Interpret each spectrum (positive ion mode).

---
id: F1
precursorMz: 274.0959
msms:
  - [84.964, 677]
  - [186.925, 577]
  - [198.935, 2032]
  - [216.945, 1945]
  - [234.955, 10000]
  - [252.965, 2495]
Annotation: Likely inorganic or metal-containing ion. Estimated probability 0.80. Eluted at 5.0 min.

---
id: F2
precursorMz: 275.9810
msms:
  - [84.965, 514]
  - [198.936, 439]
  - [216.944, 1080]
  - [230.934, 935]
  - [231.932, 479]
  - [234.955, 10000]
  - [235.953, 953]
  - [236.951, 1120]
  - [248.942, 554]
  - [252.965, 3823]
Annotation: Likely inorganic or metal-containing ion. Estimated probability 0.80. Eluted at 5.0 min.

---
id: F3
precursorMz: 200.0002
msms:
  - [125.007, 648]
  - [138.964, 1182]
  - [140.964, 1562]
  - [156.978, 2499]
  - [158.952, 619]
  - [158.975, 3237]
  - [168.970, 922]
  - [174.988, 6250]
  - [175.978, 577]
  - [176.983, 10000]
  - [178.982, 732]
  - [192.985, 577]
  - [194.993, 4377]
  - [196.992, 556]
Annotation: Likely inorganic or metal-containing ion. Estimated probability 0.80. Eluted at 5.1 min.

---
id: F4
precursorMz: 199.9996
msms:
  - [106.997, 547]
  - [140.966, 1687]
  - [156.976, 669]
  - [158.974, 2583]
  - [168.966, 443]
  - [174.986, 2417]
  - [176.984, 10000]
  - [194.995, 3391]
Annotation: Likely inorganic or metal-containing ion. Estimated probability 0.80. Eluted at 5.5 min.

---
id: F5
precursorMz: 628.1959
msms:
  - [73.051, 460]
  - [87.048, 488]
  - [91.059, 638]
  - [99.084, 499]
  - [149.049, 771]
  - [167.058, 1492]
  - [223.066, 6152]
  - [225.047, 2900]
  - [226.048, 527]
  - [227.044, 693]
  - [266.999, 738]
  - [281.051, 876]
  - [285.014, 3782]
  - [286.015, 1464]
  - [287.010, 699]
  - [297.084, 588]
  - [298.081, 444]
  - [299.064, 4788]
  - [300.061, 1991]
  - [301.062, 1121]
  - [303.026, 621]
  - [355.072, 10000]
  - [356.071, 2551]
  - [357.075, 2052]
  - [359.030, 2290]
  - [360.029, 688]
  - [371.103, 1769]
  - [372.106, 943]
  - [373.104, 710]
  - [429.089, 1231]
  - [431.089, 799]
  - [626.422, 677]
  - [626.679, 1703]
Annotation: Likely siloxane background ion. Estimated probability 0.95. Eluted at 9.0 min.

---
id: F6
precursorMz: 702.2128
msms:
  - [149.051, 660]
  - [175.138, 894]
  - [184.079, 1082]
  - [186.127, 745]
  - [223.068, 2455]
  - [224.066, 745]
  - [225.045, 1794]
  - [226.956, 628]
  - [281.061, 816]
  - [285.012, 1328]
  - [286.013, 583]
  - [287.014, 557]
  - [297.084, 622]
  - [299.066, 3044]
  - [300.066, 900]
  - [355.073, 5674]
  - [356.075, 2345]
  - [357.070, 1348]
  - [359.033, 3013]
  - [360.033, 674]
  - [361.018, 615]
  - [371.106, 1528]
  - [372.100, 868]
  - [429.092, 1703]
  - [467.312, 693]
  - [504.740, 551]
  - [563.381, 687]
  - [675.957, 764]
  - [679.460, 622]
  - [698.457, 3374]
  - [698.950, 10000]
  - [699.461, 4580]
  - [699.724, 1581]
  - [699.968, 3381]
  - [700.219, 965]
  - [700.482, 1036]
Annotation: Likely siloxane background ion. A better scan would help confirm this. Estimated probability 0.93. Eluted at 9.5 min.

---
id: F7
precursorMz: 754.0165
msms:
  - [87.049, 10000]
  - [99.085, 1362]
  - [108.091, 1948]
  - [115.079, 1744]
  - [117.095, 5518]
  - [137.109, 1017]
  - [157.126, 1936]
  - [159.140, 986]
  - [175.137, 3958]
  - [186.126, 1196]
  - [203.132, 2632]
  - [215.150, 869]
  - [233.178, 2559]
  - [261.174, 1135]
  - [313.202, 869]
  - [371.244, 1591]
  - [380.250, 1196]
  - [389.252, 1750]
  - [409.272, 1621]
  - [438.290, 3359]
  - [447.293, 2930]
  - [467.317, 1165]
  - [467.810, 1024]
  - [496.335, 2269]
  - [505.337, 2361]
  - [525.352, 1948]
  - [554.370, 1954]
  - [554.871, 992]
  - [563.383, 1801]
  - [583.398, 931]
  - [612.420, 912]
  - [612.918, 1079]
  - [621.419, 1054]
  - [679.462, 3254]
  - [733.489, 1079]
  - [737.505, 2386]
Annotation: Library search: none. No confident formula. Eluted at 9.7 min.

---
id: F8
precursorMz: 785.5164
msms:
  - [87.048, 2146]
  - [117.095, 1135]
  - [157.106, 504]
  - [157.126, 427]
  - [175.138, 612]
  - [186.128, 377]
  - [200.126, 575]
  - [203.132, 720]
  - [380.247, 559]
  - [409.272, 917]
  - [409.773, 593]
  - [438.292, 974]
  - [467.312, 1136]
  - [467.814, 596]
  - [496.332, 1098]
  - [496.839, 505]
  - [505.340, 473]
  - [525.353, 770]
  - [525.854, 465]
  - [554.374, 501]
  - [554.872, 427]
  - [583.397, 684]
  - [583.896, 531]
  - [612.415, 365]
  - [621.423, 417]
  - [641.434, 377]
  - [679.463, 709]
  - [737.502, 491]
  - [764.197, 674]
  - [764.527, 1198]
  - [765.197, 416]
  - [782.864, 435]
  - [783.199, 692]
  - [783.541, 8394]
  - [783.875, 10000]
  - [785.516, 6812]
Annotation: Tentative composition C41H74N2O10P+. A better scan would help confirm this. Some main peaks are unassigned, so the spectrum may be mixed. Eluted at 9.8 min.

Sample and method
MS platform: impact
Method: LC-MS C18 positive ESI, maXis Impact
Run type: blank
Keywords: Chagas, fecal, Trypanosoma cruzi
